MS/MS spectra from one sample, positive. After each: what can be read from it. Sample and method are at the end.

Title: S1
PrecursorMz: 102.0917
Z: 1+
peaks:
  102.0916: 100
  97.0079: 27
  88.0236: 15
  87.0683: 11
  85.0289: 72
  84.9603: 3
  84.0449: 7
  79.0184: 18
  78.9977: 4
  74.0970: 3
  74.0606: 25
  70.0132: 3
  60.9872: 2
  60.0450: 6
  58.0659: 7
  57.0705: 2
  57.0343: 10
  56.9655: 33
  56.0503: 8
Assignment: The ion is C5H12NO+. Much of the strong signal is not assigned to this ion. Retention time: 3.0 min.

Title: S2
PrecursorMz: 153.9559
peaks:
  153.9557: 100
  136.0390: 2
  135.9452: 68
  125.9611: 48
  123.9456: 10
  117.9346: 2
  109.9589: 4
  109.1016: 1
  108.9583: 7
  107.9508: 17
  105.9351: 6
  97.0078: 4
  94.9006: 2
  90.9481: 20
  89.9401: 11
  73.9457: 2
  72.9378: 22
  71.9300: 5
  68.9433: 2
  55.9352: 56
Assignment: Likely inorganic or metal-containing ion. Estimated probability 0.80. Retention time: 3.0 min.

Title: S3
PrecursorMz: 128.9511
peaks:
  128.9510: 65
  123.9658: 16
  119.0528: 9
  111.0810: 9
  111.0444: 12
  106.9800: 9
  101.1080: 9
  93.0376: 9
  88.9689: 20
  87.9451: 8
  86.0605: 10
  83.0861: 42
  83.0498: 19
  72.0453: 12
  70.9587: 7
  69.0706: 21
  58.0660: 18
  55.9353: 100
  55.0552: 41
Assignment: Formula: undetermined. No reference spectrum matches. Retention time: 3.1 min.

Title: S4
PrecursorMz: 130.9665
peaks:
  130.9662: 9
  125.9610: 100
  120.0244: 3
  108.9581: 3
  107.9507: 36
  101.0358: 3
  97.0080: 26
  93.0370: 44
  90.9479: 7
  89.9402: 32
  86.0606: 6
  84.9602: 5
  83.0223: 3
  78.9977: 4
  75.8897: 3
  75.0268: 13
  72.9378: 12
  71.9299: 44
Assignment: Likely inorganic or metal-containing ion. Estimated probability 0.80. Retention time: 3.1 min.

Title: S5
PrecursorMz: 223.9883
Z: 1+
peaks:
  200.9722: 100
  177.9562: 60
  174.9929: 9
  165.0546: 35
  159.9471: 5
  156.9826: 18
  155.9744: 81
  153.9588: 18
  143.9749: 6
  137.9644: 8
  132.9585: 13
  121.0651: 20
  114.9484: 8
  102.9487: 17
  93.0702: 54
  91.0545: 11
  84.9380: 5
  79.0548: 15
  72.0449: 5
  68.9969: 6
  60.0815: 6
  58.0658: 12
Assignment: Likely inorganic or metal-containing ion. Estimated probability 0.80. Retention time: 3.0 min.

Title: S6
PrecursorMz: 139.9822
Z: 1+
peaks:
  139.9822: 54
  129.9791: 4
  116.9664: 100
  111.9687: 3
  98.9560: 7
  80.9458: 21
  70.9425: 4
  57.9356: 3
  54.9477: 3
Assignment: Likely inorganic or metal-containing ion. Estimated probability 0.80. Retention time: 3.1 min.

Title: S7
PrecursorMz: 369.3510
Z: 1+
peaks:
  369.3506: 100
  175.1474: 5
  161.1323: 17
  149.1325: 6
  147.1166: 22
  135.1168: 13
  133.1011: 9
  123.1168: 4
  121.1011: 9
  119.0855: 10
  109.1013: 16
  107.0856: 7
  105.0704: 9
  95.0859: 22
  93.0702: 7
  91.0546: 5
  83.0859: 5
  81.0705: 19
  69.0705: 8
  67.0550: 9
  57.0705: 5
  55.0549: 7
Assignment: Formula: undetermined. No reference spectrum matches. Retention time: 3.0 min.

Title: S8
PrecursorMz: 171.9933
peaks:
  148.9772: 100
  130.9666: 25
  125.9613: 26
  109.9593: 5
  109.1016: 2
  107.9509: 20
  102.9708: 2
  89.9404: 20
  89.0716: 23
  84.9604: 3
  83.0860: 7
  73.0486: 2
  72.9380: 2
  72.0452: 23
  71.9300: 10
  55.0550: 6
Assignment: Reads as iron adduct ion (FeC4H8N2O2+). Estimated probability 0.90. Retention time: 3.1 min.

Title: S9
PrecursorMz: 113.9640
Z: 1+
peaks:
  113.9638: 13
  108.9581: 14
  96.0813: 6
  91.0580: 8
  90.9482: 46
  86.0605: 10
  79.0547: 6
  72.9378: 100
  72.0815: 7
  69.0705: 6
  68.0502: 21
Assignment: Reads as iron adduct ion (FeC2H4NO+). Estimated probability 0.90. Retention time: 3.1 min.

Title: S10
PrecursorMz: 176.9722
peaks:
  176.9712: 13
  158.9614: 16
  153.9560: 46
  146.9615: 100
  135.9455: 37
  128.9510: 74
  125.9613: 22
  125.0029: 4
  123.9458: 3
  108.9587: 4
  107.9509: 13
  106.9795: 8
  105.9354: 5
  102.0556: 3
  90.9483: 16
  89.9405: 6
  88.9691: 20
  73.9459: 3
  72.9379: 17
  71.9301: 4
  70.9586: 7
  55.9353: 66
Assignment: Likely inorganic or metal-containing ion. Estimated probability 0.80. Retention time: 3.1 min.

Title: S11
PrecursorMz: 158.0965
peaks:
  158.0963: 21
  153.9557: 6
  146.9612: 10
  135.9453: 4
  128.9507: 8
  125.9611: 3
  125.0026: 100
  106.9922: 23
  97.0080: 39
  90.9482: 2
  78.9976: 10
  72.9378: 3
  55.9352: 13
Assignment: Best ion formula, uncertain: C11H12N+. May be an in-source fragment. Much of the strong signal is not assigned to this ion. Retention time: 3.1 min.

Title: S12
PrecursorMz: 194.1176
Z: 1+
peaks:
  194.1174: 100  # C11H16NO2+ precursor
  171.0258: 2
  170.9732: 8
  149.0593: 3  # C9H9O2+ (C2H7N lost)
  141.9703: 5
  135.0440: 62  # C8H7O2+ (C3H9N lost)
  109.9587: 1
  107.0494: 7  # C7H7O+ (C4H9NO lost)
  82.9338: 3
  58.0659: 20  # C3H8N+
Assignment: [M]+ of C11H16NO2; best candidate, uncertain: (4-carboxyphenyl)methyl-trimethylazanium, C[N+](C)(C)Cc1ccc(C(=O)O)cc1. Estimated probability 0.56. Retention time: 3.1 min.
Chance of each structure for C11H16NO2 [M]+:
  56% (4-carboxyphenyl)methyl-trimethylazanium, C[N+](C)(C)Cc1ccc(C(=O)O)cc1
  6% (3-carboxyphenyl)methyl-trimethylazanium, C[N+](C)(C)Cc1cccc(C(=O)O)c1
  38% not listed

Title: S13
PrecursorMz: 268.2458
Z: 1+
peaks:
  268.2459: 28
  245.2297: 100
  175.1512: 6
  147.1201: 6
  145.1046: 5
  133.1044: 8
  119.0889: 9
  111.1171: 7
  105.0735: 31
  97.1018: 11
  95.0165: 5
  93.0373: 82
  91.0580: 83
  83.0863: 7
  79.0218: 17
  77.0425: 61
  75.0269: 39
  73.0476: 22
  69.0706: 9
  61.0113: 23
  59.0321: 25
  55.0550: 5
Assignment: Formula: undetermined. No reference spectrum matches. Retention time: 3.1 min.

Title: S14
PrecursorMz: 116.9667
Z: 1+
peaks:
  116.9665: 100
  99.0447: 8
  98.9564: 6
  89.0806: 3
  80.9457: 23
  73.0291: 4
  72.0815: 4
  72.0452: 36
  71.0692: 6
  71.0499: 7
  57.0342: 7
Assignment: Losses from the precursor: H2O to 98.9564, 2 H2O to 80.9457. Formula: undetermined. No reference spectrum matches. Retention time: 3.1 min.

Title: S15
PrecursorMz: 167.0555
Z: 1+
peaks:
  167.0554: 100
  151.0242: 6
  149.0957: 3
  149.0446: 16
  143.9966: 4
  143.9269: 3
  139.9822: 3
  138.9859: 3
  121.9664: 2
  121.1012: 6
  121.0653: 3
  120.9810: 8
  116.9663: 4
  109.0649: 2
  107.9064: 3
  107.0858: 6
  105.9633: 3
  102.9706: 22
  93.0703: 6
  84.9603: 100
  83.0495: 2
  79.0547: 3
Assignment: Losses from the precursor: H2O to 149.0446. Formula: undetermined. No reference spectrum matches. Retention time: 3.1 min.

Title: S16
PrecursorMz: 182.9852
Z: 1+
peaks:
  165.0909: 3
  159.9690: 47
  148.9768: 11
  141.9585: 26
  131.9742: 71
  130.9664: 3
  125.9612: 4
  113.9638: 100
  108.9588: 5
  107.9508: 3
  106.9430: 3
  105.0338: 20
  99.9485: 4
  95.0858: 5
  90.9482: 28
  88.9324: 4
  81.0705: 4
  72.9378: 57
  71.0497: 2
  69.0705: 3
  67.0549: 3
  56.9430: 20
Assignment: Likely inorganic or metal-containing ion. A better scan would help confirm this. Estimated probability 0.78. Retention time: 3.1 min.

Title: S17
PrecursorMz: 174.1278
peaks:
  174.1276: 100  # C12H16N+ precursor
  159.1039: 5  # C11H13N+•
  158.0962: 3  # C11H12N+ (CH4 lost)
  151.9383: 3
  146.0993: 2
  145.0883: 4  # C10H11N+•
  144.9654: 5
  144.0807: 2  # C10H10N+ (C2H6 lost)
  139.0751: 2
  137.8435: 2
  133.9504: 3
  132.0808: 17  # C9H10N+ (C3H6 lost)
  128.1070: 3
  126.9553: 3
  125.9046: 2
  123.9654: 2
  118.0649: 9  # C8H8N+ (C4H8 lost)
  110.1047: 2
  53.9398: 4
Assignment: [M+H]+ of C12H15N; a weak lead is 2,2,4-Trimethyl-1,2-dihydroquinoline, CC1=CC(C)(C)Nc2ccccc21 or something close to it. Class: Quinolines and derivatives. Estimated probability 0.55. Retention time: 3.0 min.
Chance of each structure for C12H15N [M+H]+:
  33% 2,2,4-Trimethyl-1,2-dihydroquinoline, CC1=CC(C)(C)Nc2ccccc21
  67% not listed

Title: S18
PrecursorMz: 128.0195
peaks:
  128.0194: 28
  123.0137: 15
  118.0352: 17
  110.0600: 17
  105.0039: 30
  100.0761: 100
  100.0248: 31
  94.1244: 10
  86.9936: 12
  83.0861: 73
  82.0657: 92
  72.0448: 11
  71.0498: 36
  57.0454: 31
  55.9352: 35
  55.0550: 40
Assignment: Losses from the precursor: CO to 100.0248. Formula: undetermined. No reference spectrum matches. Retention time: 3.1 min.

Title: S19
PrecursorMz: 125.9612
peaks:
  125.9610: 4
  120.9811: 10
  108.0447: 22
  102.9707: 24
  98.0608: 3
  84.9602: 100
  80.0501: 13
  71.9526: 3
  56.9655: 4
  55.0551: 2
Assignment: Likely inorganic or metal-containing ion. Estimated probability 0.80. Retention time: 3.1 min.

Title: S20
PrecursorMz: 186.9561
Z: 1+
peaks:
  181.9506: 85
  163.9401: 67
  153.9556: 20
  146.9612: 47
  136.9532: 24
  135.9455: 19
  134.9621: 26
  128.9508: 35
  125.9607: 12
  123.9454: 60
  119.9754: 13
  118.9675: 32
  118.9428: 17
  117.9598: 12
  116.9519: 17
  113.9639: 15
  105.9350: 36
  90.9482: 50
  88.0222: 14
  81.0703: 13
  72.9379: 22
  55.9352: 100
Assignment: Likely inorganic or metal-containing ion. Estimated probability 0.80. Retention time: 3.0 min.

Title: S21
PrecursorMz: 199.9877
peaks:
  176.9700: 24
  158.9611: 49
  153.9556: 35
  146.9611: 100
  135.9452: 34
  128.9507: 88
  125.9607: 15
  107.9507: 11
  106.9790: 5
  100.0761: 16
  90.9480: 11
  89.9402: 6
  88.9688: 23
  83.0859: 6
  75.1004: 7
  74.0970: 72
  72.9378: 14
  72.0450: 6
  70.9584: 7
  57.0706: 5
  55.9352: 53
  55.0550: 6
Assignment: Likely inorganic or metal-containing ion. Estimated probability 0.80. Retention time: 3.0 min.

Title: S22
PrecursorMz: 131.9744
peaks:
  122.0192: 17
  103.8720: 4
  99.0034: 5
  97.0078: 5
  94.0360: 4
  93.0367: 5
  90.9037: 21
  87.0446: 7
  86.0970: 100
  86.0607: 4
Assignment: Formula: undetermined. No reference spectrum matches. Retention time: 3.1 min.

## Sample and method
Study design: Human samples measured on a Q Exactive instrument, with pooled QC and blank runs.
Run type: blank
Method: Q Exactive
Title: data grenoble-08-06-2020-blabla
Tags: chu
